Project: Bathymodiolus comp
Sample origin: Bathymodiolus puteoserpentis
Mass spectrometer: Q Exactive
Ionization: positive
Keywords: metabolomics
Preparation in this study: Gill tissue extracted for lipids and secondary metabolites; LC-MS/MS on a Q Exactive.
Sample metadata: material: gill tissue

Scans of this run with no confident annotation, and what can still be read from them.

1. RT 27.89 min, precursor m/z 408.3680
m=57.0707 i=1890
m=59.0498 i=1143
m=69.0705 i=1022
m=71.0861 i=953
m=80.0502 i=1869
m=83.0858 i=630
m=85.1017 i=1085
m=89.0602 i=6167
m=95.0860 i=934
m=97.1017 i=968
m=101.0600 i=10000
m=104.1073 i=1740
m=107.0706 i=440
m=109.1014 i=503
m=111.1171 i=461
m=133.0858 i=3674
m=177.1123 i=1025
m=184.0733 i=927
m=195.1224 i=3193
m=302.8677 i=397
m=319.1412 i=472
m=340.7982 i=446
C22H50NO5+; most likely C22H46O5 as [M+NH4]+. No structure assigned. Likely class: Organooxygen compounds.
Possible structures for C22H46O5 [M+NH4]+ (probability): 45% 2-[2-[2-(2-tetradecoxyethoxy)ethoxy]ethoxy]ethanol, CCCCCCCCCCCCCCOCCOCCOCCOCCO; 55% something else
Peak formulas, by exact mass: 57.0707 C4H9+; 59.0498 C3H7O+; 69.0705 C5H9+; 71.0861 C5H11+; 83.0858 C6H11+; 85.1017 C6H13+; 95.0860 C7H11+; 97.1017 C7H13+; 101.0600 C5H9O2+; 107.0706 C4H11O3+; 109.1014 C8H13+; 111.1171 C8H15+; 195.1224 C8H19O5+

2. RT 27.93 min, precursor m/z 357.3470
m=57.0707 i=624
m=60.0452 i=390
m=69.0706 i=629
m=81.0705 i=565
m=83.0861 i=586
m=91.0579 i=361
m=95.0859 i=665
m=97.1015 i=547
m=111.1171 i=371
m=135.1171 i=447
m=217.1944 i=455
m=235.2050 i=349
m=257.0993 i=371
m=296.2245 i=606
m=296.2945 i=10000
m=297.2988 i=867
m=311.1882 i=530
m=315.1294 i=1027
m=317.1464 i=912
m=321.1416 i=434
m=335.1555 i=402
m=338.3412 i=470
Fragments with one fitting formula: 97.1015 C7H13+, 95.0859 C7H11+, 83.0861 C6H11+, 81.0705 C6H9+, 69.0706 C5H9+.

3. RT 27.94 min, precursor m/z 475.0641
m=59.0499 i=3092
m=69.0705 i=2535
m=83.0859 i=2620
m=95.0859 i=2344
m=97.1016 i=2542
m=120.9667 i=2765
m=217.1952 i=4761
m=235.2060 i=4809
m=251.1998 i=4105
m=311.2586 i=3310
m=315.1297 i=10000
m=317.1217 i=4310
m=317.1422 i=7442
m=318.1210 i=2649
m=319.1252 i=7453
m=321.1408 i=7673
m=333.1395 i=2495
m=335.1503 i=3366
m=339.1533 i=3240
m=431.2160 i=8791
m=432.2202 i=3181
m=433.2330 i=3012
Fragments with one fitting formula: 97.1016 C7H13+, 95.0859 C7H11+, 83.0859 C6H11+, 69.0705 C5H9+, 59.0499 C3H7O+.

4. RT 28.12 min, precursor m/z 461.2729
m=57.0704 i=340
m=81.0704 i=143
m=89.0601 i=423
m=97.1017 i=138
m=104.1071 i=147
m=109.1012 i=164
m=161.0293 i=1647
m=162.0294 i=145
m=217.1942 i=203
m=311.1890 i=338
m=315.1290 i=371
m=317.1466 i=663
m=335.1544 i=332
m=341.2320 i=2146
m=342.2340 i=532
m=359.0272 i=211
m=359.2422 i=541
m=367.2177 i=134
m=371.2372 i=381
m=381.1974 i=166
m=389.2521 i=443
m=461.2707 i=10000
Fragments with one fitting formula: 109.1012 C8H13+, 104.1071 C5H14NO+, 97.1017 C7H13+, 89.0601 C4H9O2+, 81.0704 C6H9+, 57.0704 C4H9+.

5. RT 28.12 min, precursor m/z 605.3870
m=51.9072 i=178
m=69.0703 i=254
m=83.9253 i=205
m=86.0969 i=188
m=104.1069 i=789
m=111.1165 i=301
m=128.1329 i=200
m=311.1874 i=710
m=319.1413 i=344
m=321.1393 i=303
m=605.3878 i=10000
Fragments with one fitting formula: 104.1069 C5H14NO+, 86.0969 C5H12N+, 69.0703 C5H9+.

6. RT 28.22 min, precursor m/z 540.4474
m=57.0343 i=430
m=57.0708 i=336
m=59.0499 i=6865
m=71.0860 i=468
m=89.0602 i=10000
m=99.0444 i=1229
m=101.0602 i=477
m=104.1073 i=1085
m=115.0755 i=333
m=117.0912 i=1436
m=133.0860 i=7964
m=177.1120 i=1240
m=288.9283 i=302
[M+NH4]+ of C28H58O8; a weak lead is CCCCCCCCCCCCCCOCCOCCOCCOCCOCCOCCOCCO or something close to it. Likely class: Organooxygen compounds.
Possible structures for C28H58O8 [M+NH4]+ (probability): 29% CCCCCCCCCCCCCCOCCOCCOCCOCCOCCOCCOCCO; 17% CCCCCCCCCCCCOCC(C)OCC(C)OCCOCCOCCOCCOCCO; 10% CCCCCCCCCCCCCOCC(C)OCCOCCOCCOCCOCCOCCO; 44% something else
Peak formulas, by exact mass: 57.0343 C3H5O+; 59.0499 C3H7O+; 71.0860 C5H11+; 99.0444 C5H7O2+; 101.0602 C5H9O2+; 117.0912 C6H13O2+

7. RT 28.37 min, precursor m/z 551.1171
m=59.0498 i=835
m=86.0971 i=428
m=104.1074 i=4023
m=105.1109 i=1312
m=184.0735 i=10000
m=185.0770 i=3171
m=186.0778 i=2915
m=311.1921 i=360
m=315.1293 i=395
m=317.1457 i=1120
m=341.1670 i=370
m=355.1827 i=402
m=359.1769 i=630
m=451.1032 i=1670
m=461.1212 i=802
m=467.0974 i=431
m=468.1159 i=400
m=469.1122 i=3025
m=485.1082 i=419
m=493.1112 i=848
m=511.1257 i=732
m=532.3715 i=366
Fragments with one fitting formula: 104.1074 C5H14NO+, 59.0498 C3H7O+.

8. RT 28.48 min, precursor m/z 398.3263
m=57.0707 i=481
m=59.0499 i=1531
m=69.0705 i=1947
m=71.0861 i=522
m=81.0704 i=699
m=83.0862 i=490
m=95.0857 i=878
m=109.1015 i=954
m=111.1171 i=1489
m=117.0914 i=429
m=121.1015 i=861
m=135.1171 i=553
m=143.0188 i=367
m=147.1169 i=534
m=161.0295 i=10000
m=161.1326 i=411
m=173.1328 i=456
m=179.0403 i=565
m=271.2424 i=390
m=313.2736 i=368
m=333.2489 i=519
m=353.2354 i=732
Tentative composition C23H44NO4+. Some main peaks are unassigned, so the spectrum may be mixed.
